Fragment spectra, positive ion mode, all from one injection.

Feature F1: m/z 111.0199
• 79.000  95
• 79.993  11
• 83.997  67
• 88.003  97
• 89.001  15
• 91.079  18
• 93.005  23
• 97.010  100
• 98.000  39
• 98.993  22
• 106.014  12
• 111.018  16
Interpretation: Best ion formula, uncertain: C2H8O3P+. A better scan would help confirm this. Much of the strong signal is not assigned to this ion. RT 519 s.

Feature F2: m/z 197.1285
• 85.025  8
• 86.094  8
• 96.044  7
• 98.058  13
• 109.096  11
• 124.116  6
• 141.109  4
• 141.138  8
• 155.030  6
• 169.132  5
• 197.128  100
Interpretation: C10H17N2O2+; most likely C10H16N2O2 as [M+H]+. No structure assigned. RT 535 s.

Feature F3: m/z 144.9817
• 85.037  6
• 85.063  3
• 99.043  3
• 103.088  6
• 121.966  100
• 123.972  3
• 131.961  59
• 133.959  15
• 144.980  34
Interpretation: Reads as inorganic or metal-containing ion. RT 556 s.

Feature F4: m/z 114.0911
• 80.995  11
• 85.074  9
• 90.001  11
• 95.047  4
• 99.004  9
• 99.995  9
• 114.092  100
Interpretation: The ion is C6H12NO+. A better scan would help confirm this. RT 566 s.

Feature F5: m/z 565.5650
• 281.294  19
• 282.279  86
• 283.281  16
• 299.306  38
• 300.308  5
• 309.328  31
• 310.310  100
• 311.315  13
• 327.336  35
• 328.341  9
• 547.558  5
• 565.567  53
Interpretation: Likely N-[2-(hexadecanoylamino)ethyl]octadecanamide, CCCCCCCCCCCCCCCCCC(=O)NCCNC(=O)CCCCCCCCCCCCCCC or a close isomer (C36H72N2O2, [M+H]+). RT 572 s.
Annotated peaks: 281.294: C18H37N2+ | 282.279: C18H36NO+ | 299.306: C18H39N2O+ | 309.328: C20H41N2+ | 310.310: C20H40NO+ | 327.336: C20H43N2O+ | 547.558: C36H71N2O+ (loss of H2O) | 565.567: precursor
Structure candidates for C36H72N2O2 [M+H]+, most likely first: N-[2-(hexadecanoylamino)ethyl]octadecanamide, CCCCCCCCCCCCCCCCCC(=O)NCCNC(=O)CCCCCCCCCCCCCCC: 73% | other: 27%

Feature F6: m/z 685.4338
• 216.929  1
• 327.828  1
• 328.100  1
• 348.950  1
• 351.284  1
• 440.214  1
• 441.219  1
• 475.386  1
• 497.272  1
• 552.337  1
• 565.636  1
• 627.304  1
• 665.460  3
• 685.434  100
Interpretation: Best ion formula, uncertain: C42H63NaO4P+. A better scan would help confirm this. RT 573 s.

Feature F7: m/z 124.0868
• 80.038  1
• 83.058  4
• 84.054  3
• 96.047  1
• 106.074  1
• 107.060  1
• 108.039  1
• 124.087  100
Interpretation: The ion is C6H10N3+. A better scan would help confirm this. RT 579 s.

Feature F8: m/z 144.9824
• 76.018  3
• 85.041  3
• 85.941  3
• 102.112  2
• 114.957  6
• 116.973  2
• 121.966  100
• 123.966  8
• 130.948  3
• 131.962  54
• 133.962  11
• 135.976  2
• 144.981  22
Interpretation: Reads as inorganic or metal-containing ion. RT 589 s.

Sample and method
Source given for the study: Homo sapiens
Mass spectrometer: maXis
This injection: strain: Citrobacter freundii 4 7 47CFAA; extract: SPE, 100% methanol elution; setting: aerobic; material: culture supernatant; medium: reinforced clostridial medium; method: C18 reverse phase, positive ESI, maXis Impact HD
Data set: HMP cultures full set
Repository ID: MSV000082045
